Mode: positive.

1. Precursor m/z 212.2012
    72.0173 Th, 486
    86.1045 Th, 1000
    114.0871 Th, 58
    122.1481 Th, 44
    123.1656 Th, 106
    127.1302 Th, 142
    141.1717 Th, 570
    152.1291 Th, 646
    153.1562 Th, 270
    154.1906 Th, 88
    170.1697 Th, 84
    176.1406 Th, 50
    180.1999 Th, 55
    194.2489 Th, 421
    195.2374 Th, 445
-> Best ion formula, uncertain: C13H26NO+. Some main peaks are unassigned, so the spectrum may be mixed. Observed at 5269 s.

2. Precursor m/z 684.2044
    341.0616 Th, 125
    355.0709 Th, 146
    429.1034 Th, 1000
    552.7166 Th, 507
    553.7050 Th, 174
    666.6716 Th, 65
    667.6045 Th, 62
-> Likely siloxane background ion. A better scan would help confirm this. (p = 0.93). Observed at 5272 s.

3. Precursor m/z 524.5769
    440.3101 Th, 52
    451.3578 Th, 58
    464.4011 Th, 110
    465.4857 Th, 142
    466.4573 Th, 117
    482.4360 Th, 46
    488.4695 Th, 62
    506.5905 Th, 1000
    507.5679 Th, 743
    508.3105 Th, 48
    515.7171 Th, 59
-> Best ion formula, uncertain: C35H74NO+. A better scan would help confirm this. Observed at 5274 s.

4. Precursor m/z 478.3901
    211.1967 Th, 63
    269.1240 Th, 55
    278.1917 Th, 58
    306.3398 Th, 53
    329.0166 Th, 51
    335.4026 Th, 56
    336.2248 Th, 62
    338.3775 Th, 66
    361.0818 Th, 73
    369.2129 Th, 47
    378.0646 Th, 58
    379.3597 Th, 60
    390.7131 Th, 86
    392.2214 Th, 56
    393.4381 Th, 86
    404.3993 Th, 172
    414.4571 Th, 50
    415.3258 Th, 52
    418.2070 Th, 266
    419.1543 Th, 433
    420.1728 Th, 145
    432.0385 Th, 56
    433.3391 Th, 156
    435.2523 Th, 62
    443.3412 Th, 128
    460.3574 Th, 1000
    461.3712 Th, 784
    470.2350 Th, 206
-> Best ion formula, uncertain: C29H52NO4+. Observed at 5279 s.

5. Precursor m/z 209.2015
    100.1124 Th, 55 [C6H14N+]
    139.1233 Th, 20 [C8H15N2+]
    153.1389 Th, 9 [C9H17N2+]
    166.1595 Th, 5 [C11H20N+]
    182.1906 Th, 36 [C12H24N+]
    209.2014 Th, 1000 [precursor]
-> Ion C13H25N2+, likely [M+H]+ of C13H24N2; structure open. (p = 0.82). Observed at 5283 s.

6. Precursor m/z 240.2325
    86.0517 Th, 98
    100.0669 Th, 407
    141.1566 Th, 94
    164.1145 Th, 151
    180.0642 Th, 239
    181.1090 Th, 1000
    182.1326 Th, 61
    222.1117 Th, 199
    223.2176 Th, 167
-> Best ion formula, uncertain: C15H30NO+. A better scan would help confirm this. Some main peaks are unassigned, so the spectrum may be mixed. Observed at 5285 s.

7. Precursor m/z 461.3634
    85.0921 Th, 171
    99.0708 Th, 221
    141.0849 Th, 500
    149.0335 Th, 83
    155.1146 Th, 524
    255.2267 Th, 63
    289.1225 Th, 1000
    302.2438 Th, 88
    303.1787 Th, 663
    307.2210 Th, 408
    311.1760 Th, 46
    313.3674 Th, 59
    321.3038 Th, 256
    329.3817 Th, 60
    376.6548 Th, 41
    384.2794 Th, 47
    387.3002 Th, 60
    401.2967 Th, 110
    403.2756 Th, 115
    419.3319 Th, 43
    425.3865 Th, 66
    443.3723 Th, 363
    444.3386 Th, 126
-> Best ion formula, uncertain: C29H49O4+. A better scan would help confirm this. Some main peaks are unassigned, so the spectrum may be mixed. Observed at 5294 s.

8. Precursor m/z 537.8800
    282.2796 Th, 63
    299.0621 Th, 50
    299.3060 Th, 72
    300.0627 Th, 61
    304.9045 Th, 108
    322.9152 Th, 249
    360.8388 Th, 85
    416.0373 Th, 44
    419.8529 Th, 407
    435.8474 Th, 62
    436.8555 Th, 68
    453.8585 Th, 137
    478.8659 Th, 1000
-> Likely inorganic or metal-containing ion. (p = 0.80). Observed at 5295 s.

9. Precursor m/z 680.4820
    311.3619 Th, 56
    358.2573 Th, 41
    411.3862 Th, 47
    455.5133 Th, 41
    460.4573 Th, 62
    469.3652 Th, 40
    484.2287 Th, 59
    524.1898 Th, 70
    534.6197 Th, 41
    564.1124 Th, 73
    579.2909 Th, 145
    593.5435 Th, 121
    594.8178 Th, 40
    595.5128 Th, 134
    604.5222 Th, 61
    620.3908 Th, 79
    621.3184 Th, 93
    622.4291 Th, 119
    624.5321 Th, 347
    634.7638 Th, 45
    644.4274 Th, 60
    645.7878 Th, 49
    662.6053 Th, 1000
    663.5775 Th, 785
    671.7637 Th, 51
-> Best ion formula, uncertain: C42H67NO4P+. This ion alone may not settle the call. Some main peaks are unassigned, so the spectrum may be mixed. Observed at 5298 s.

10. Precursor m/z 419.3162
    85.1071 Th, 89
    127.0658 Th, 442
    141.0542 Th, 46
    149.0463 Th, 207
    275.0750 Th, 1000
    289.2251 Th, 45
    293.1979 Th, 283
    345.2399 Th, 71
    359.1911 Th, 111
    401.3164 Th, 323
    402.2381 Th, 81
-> Best ion formula, uncertain: C26H43O4+. A better scan would help confirm this. Some main peaks are unassigned, so the spectrum may be mixed. Observed at 5305 s.

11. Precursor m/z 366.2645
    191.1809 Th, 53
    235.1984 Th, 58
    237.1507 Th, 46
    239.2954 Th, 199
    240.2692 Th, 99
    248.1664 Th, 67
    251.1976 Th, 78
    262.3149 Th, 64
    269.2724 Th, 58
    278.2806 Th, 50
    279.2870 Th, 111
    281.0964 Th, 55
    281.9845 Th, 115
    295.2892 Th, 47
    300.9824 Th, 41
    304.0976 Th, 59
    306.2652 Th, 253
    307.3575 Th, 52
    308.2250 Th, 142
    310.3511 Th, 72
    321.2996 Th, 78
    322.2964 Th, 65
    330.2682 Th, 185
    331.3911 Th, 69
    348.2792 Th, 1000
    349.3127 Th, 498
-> Best ion formula, uncertain: C21H36NO4+. A better scan would help confirm this. Some main peaks are unassigned, so the spectrum may be mixed. Observed at 5307 s.

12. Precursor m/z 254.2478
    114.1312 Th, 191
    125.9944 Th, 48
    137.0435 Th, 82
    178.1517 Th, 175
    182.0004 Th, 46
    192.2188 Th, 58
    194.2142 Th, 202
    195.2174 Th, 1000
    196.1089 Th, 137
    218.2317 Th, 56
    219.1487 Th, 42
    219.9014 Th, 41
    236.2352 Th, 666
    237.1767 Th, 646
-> Best ion formula, uncertain: C16H32NO+. Some main peaks are unassigned, so the spectrum may be mixed. Observed at 5316 s.

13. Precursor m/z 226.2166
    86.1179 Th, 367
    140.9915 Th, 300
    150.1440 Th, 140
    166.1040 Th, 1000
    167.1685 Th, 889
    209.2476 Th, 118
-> Best ion formula, uncertain: C14H28NO+. A better scan would help confirm this. Some main peaks are unassigned, so the spectrum may be mixed. Observed at 5319 s.

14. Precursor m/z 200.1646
    98.0965 Th, 156 [C6H12N+]
    116.1071 Th, 805 [C6H14NO+]
    139.1231 Th, 216
    140.1070 Th, 100 [C8H14NO+]
    140.1264 Th, 93
    158.1176 Th, 1000 [C8H16NO2+]
    200.1646 Th, 346 [precursor]
-> Ion C11H22NO2+, likely [M+H]+ of C11H21NO2; structure open. (p = 0.74). Observed at 5320 s.

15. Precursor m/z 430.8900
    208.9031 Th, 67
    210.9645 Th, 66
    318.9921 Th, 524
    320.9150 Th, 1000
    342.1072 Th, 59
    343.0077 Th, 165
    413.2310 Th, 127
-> Likely inorganic or metal-containing ion. A better scan would help confirm this. (p = 0.78). Observed at 5323 s.

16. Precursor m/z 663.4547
    439.2036 Th, 123 [C26H32O4P+]
    495.2659 Th, 1000 [C30H40O4P+]
    551.3291 Th, 724 [C34H48O4P+]
    607.3915 Th, 221 [C38H56O4P+]
-> Likely Tris(2,4-di-tert-butylphenyl)phosphate, CC(C)(C)c1ccc(OP(=O)(Oc2ccc(C(C)(C)C)cc2C(C)(C)C)Oc2ccc(C(C)(C)C)cc2C(C)(C)C)c(C(C)(C)C)c1 or a close isomer (C42H63O4P, [M+H]+). (p = 0.75). Observed at 5326 s.
Ranked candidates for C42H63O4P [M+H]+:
Tris(2,4-di-tert-butylphenyl)phosphate, CC(C)(C)c1ccc(OP(=O)(Oc2ccc(C(C)(C)C)cc2C(C)(C)C)Oc2ccc(C(C)(C)C)cc2C(C)(C)C)c(C(C)(C)C)c1: 49%
tris(3,5-ditert-butylphenyl) phosphate, CC(C)(C)c1cc(OP(=O)(Oc2cc(C(C)(C)C)cc(C(C)(C)C)c2)Oc2cc(C(C)(C)C)cc(C(C)(C)C)c2)cc(C(C)(C)C)c1: 4%
other: 47%

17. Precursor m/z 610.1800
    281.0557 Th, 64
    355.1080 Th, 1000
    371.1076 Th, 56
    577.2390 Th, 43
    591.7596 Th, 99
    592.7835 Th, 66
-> Likely siloxane background ion. A better scan would help confirm this. (p = 0.89). Observed at 5330 s.

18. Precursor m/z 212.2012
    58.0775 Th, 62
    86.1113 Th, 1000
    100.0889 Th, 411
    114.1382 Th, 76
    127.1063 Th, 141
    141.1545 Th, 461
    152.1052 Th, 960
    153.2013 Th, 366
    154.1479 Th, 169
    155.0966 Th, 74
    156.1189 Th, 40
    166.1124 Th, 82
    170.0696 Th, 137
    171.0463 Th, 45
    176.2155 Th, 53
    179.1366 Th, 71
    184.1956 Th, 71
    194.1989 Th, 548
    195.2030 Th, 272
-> Best ion formula, uncertain: C13H26NO+. Some main peaks are unassigned, so the spectrum may be mixed. Observed at 5335 s.

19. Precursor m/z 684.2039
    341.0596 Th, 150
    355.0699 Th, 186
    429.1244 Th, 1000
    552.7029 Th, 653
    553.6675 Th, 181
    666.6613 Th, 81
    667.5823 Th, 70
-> Likely siloxane background ion. A better scan would help confirm this. (p = 0.93). Observed at 5338 s.

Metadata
Species: Homo sapiens
MS platform: LTQ Orbitrap Velos
Preparation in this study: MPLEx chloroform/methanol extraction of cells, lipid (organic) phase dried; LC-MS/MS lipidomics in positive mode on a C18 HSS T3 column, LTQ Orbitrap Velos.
Material: primary lung fibroblasts
Method: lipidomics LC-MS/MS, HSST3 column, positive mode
Time: 24 h
Treatment: icMERS-CoV infection
Data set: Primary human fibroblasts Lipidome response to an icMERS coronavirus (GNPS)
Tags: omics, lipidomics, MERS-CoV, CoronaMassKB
